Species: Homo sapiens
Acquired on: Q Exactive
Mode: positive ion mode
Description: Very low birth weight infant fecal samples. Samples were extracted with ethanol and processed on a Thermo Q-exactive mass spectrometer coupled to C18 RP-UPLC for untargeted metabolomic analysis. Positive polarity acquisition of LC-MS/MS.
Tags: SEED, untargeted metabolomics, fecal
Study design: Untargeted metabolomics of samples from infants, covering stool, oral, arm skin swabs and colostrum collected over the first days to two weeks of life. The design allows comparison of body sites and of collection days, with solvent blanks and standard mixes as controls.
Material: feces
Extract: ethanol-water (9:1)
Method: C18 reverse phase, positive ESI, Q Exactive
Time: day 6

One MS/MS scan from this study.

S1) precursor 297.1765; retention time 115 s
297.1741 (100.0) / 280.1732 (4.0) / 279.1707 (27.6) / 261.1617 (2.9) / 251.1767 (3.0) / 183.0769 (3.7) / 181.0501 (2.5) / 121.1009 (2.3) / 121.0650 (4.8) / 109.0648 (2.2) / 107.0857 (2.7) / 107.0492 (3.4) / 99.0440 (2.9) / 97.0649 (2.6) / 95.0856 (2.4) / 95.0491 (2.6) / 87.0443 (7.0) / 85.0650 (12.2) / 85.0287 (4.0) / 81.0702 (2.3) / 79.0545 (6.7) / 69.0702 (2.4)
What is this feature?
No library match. No confident formula. Low-mass fragments fit 97.0649 C6H9O+, 95.0856 C7H11+, 87.0443 C4H7O2+, 85.0650 C5H9O+, 85.0287 C4H5O2+, 81.0702 C6H9+, 79.0545 C6H7+, 69.0702 C5H9+.
